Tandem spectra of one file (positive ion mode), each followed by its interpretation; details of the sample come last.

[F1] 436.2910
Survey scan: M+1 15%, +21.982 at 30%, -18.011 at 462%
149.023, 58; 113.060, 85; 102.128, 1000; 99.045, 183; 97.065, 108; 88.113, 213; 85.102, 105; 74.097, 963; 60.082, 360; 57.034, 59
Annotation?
Ranked ion formulas (unconfirmed): C21H42NO8+ (score 0.88, explains 92%). Assuming C21H42NO8+: main product ions: 149.023 C8H5O3+, 113.060 C6H9O2+, 99.045 C5H7O2+, 97.065 C6H9O+, 85.102 C6H13+, 57.034 C3H5O+. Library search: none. RT = 798 s Collision energy 30.

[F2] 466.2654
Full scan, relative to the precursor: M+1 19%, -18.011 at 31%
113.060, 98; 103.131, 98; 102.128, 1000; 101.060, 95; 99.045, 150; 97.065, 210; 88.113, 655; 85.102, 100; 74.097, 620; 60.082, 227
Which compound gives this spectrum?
Ranked ion formulas (unconfirmed): C21H40NO10+ (score 0.87, explains 96%). Assuming C21H40NO10+: assigned ions: 113.060 C6H9O2+, 101.060 C5H9O2+, 99.045 C5H7O2+, 97.065 C6H9O+, 85.102 C6H13+. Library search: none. RT = 803 s Collision energy 30.

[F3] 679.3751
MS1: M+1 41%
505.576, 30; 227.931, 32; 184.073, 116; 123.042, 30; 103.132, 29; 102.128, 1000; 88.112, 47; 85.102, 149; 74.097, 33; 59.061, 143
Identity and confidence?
Low-mass fragments fit 102.128 C6H16N+, 85.102 C6H13+, 59.061 C2H7N2+. No confident formula. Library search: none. RT = 803 s Collision energy 30.

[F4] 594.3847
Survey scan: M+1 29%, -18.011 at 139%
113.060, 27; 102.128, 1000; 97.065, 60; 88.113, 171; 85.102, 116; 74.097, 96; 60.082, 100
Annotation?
Low-mass fragments fit 102.128 C6H16N+, 97.065 C6H9O+, 88.113 C5H14N+, 85.102 C6H13+, 74.097 C4H12N+, 60.082 C3H10N+. No confident formula. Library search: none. RT = 807 s Collision energy 30.

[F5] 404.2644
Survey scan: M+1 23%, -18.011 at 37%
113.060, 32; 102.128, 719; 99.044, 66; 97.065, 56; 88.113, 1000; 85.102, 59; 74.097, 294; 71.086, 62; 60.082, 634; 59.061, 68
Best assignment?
Ranked ion formulas (unconfirmed): C20H38NO7+ (score 0.89, explains 96%). Assuming C20H38NO7+: main product ions: 99.044 C5H7O2+, 97.065 C6H9O+, 85.102 C6H13+, 71.086 C5H11+. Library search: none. RT = 814 s Collision energy 30.

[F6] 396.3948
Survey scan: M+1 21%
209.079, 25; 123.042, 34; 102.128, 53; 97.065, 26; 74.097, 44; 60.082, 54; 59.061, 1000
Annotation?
Best ion formula, uncertain: C24H50N3O+. Another ion of the same compound would help confirm this. RT = 814 s Collision energy 30.
Peak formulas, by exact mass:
59.061: C2H7N2+
60.082: C3H10N+
74.097: C4H12N+
102.128: C6H16N+

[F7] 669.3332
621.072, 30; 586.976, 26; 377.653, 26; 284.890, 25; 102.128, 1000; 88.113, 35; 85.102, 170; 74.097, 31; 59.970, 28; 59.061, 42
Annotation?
Low-mass fragments fit 102.128 C6H16N+, 85.102 C6H13+. No confident formula. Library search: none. RT = 817 s Collision energy 30.

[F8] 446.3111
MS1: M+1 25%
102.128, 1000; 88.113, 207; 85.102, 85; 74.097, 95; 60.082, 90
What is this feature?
Ranked ion formulas (unconfirmed): C23H44NO7+ (score 0.89, explains 96%). Assuming C23H44NO7+: main product ions: 102.128 C6H16N+, 88.113 C5H14N+, 85.102 C6H13+, 74.097 C4H12N+, 60.082 C3H10N+. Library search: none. RT = 818 s Collision energy 30.

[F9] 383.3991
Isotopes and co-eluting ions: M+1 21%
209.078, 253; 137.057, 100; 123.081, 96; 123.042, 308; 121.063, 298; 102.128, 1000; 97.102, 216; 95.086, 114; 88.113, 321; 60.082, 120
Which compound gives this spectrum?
Low-mass fragments fit 123.081 C8H11O+, 102.128 C6H16N+, 97.102 C7H13+, 95.086 C7H11+, 88.113 C5H14N+, 60.082 C3H10N+. No confident formula. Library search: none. RT = 818 s Collision energy 30.

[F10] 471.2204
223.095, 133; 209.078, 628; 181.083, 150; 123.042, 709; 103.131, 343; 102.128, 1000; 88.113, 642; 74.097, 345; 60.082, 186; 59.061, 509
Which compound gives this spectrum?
Low-mass fragments fit 102.128 C6H16N+, 88.113 C5H14N+, 74.097 C4H12N+, 60.082 C3H10N+, 59.061 C2H7N2+. No confident formula. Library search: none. RT = 820 s Collision energy 30.

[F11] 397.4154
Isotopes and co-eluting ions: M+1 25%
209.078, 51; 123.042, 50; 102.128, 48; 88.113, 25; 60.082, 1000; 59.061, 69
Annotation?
Best ion formula, uncertain: C25H53N2O+. RT = 820 s Collision energy 30.
Peak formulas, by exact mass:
59.061: C2H7N2+
60.082: C3H10N+
102.128: C6H16N+

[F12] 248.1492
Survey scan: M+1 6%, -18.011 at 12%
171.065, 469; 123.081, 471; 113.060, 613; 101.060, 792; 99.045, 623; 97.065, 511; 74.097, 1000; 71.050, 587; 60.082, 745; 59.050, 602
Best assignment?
Best ion formula, uncertain: C11H22NO5+. RT = 823 s Collision energy 30.
Peak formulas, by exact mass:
59.050: C3H7O+
71.050: C4H7O+
97.065: C6H9O+
99.045: C5H7O2+
101.060: C5H9O2+
113.060: C6H9O2+
123.081: C8H11O+
171.065: C8H11O4+ (C3H11NO lost)

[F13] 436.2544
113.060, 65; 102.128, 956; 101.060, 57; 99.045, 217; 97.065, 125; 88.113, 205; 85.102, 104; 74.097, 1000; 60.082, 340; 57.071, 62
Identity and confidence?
Best ion formula, uncertain: C20H38NO9+. The call may need more than this one scan. The spectrum may be mixed. RT = 823 s Collision energy 30.
Peak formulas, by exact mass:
57.071: C4H9+
85.102: C6H13+
97.065: C6H9O+
99.045: C5H7O2+
101.060: C5H9O2+
113.060: C6H9O2+

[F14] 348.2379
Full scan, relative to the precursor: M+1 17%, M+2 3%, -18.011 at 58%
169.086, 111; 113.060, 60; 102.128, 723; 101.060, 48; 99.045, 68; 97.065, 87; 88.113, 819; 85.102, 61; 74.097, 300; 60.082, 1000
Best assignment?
Best ion formula, uncertain: C17H34NO6+. RT = 825 s Collision energy 30.
Peak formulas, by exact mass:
85.102: C6H13+
97.065: C6H9O+
99.045: C5H7O2+
101.060: C5H9O2+
113.060: C6H9O2+
169.086: C9H13O3+

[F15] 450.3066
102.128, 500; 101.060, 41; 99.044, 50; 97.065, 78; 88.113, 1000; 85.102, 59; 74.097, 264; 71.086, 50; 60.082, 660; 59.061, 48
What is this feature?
Ranked ion formulas (unconfirmed): C22H44NO8+ (score 0.89, explains 91%). Assuming C22H44NO8+: peaks explained: 101.060 C5H9O2+, 99.044 C5H7O2+, 97.065 C6H9O+, 85.102 C6H13+, 71.086 C5H11+. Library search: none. The spectrum may be mixed. RT = 826 s Collision energy 30.

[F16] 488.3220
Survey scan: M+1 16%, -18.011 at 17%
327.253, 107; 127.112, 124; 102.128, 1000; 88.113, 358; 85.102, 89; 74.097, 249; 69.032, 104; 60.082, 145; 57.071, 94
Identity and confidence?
Ranked ion formulas (unconfirmed): C25H46NO8+ (score 0.85, explains 87%). Assuming C25H46NO8+: assigned ions: 327.253 C19H35O4+, 127.112 C8H15O+, 85.102 C6H13+, 57.071 C4H9+. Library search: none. RT = 826 s Collision energy 30.

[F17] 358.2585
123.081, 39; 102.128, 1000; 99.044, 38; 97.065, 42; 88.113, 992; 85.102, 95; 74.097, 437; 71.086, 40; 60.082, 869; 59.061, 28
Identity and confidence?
Best ion formula, uncertain: C19H36NO5+. The spectrum may be mixed. RT = 828 s Collision energy 30.
Peak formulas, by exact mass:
60.082: C3H10N+
74.097: C4H12N+
85.102: C6H13+
88.113: C5H14N+
97.065: C6H9O+
102.128: C6H16N+

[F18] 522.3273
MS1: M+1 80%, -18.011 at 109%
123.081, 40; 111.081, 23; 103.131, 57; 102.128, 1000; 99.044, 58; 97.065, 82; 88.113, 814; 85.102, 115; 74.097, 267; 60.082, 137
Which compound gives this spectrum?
Low-mass fragments fit 102.128 C6H16N+, 99.044 C5H7O2+, 97.065 C6H9O+, 88.113 C5H14N+, 85.102 C6H13+, 74.097 C4H12N+, 60.082 C3H10N+. No confident formula. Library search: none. RT = 828 s Collision energy 30.

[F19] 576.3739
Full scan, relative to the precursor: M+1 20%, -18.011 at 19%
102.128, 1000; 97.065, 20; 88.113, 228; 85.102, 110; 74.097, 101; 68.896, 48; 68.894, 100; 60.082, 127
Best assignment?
Low-mass fragments fit 102.128 C6H16N+, 88.113 C5H14N+, 85.102 C6H13+, 74.097 C4H12N+, 60.082 C3H10N+. Ranked ion formulas (unconfirmed): C29H54NO10+ (score 0.85, explains 78%). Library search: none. RT = 828 s Collision energy 30.

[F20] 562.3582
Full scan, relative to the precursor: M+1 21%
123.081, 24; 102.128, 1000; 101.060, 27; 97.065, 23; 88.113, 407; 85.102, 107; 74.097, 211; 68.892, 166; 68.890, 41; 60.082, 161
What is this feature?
Low-mass fragments fit 102.128 C6H16N+, 88.113 C5H14N+, 85.102 C6H13+, 74.097 C4H12N+, 60.082 C3H10N+. Ranked ion formulas (unconfirmed): C28H52NO10+ (score 0.80, explains 76%). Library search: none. RT = 828 s Collision energy 30.

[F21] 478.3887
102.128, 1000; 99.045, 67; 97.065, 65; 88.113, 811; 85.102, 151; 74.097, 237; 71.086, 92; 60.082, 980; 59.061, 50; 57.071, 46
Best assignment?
Best ion formula, uncertain: C29H52NO4+. Likely class: Steroids and steroid derivatives. The spectrum may be mixed. RT = 833 s Collision energy 30.
Peak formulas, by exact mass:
57.071: C4H9+
71.086: C5H11+
85.102: C6H13+
97.065: C6H9O+
99.045: C5H7O2+

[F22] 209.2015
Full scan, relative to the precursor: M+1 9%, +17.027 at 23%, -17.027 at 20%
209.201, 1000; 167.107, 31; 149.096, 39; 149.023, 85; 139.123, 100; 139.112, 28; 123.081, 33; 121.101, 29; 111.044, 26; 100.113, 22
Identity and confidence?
Best ion formula, uncertain: C13H25N2+. A better scan would help confirm this. RT = 833 s Collision energy 30.

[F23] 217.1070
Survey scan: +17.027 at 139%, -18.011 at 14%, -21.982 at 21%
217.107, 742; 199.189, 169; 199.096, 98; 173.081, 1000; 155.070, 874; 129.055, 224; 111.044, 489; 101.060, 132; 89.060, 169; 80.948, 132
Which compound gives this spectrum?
Tentatively Lactone G (AA-DEG), O=C1CCCCC(=O)OCCOCCO1 or a related isomer (C10H16O5, [M+H]+). RT = 833 s Collision energy 30.
Peak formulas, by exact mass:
89.060: C4H9O2+
101.060: C5H9O2+
111.044: C6H7O2+
129.055: C6H9O3+ (C4H8O2 lost)
155.070: C8H11O3+ (C2H6O2 lost)
173.081: C8H13O4+ (C2H4O lost)
199.096: C10H15O4+ (H2O lost)
217.107: C10H17O5+ (precursor)
Candidates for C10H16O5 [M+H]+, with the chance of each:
Lactone G (AA-DEG), O=C1CCCCC(=O)OCCOCCO1: 0.30
other: 0.70

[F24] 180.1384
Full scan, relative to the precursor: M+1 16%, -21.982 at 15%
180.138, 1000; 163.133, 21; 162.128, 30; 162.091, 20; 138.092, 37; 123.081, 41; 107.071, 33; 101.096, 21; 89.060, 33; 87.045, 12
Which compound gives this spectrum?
Best ion formula, uncertain: C11H18NO+. RT = 835 s Collision energy 30.
Peak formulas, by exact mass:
101.096: C6H13O+ (C5H5N lost)
123.081: C8H11O+ (C3H7N lost)
138.092: C8H12NO+ (C3H6 lost)
162.128: C11H16N+ (H2O lost)
180.138: C11H18NO+ (precursor)

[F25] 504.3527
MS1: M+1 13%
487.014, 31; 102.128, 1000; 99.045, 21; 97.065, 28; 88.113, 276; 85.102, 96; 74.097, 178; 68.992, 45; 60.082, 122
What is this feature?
Ranked ion formulas (unconfirmed): C26H50NO8+ (score 0.85, explains 89%). Assuming C26H50NO8+: fragment formulas: 102.128 C6H16N+, 88.113 C5H14N+, 85.102 C6H13+, 74.097 C4H12N+, 60.082 C3H10N+. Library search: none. RT = 842 s Collision energy 30.

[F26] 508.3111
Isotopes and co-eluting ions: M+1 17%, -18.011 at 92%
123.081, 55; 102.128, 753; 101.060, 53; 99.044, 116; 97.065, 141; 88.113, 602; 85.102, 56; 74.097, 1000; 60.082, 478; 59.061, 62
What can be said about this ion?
Best ion formula, uncertain: C24H46NO10+. The call may need more than this one scan. RT = 843 s Collision energy 30.
Peak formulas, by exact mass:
85.102: C6H13+
97.065: C6H9O+
99.044: C5H7O2+
101.060: C5H9O2+
123.081: C8H11O+

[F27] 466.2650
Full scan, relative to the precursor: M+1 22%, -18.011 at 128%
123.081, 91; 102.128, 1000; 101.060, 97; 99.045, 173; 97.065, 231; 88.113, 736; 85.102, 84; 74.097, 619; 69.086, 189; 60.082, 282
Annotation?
Ranked ion formulas (unconfirmed): C21H40NO10+ (score 0.84, explains 90%). Assuming C21H40NO10+: fragment formulas: 123.081 C8H11O+, 101.060 C5H9O2+, 99.045 C5H7O2+, 97.065 C6H9O+, 85.102 C6H13+. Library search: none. RT = 846 s Collision energy 30.

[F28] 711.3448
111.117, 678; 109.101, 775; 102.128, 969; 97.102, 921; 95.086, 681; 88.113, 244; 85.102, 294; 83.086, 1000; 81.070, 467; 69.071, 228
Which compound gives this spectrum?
Low-mass fragments fit 111.117 C8H15+, 109.101 C8H13+, 102.128 C6H16N+, 97.102 C7H13+, 95.086 C7H11+, 88.113 C5H14N+, 85.102 C6H13+, 83.086 C6H11+, 81.070 C6H9+, 69.071 C5H9+. No confident formula. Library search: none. RT = 847 s Collision energy 30.

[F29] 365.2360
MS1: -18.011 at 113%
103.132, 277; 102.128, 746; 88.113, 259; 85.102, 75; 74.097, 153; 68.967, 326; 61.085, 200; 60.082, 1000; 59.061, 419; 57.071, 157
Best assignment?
Best ion formula, uncertain: C17H34NO7+. The selected precursor is its M+1 isotope peak. RT = 847 s Collision energy 30.

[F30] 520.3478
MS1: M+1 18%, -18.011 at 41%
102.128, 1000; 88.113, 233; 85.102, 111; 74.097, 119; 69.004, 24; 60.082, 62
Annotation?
Low-mass fragments fit 102.128 C6H16N+, 88.113 C5H14N+, 85.102 C6H13+, 74.097 C4H12N+, 60.082 C3H10N+. Ranked ion formulas (unconfirmed): C26H50NO9+ (score 0.88, explains 92%). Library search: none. RT = 847 s Collision energy 30.

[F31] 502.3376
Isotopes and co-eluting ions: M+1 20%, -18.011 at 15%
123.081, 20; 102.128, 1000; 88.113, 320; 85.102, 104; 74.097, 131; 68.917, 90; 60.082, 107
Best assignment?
Ranked ion formulas (unconfirmed): C26H48NO8+ (score 0.85, explains 78%). Assuming C26H48NO8+: peaks explained: 102.128 C6H16N+, 88.113 C5H14N+, 85.102 C6H13+, 74.097 C4H12N+, 60.082 C3H10N+. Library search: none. RT = 847 s Collision energy 30.

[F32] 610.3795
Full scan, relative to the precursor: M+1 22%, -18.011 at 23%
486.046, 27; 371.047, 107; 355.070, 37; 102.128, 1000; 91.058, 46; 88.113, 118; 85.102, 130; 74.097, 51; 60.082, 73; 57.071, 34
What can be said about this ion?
Low-mass fragments fit 102.128 C6H16N+, 88.113 C5H14N+, 85.102 C6H13+, 74.097 C4H12N+, 60.082 C3H10N+. Ranked ion formulas (unconfirmed): C29H56NO12+ (score 0.62, explains 62%). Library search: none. RT = 849 s Collision energy 30.

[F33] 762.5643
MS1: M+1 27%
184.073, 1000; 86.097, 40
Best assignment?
A weak lead: PC 33:1;O, C41H81NO9P, [M]+. RT = 852 s Collision energy 30.
Peak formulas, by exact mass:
86.097: C5H12N+
184.073: C5H15NO4P+

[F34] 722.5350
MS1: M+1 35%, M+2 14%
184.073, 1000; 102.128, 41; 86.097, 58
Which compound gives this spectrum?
A weak lead: PC 30:0;O, C38H76NO9P, [M+H]+. RT = 852 s Collision energy 30.
Peak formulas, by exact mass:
86.097: C5H12N+
102.128: C6H16N+
184.073: C5H15NO4P+

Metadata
Sample origin: Homo sapiens
Instrument: Thermo Q Exactive Orbitrap
This injection: extract: methanol/MTBE/water lipid extraction (upper MTBE phase); material: pancreatic cancer cells; strain: MiaPaCa-2; chromatography: Reversed phase; Cadenza CD-C18 HPLC column (3.0 μm) 2.0 mm i.d. x 150 mm length (Imtakt, CD025)
Dataset: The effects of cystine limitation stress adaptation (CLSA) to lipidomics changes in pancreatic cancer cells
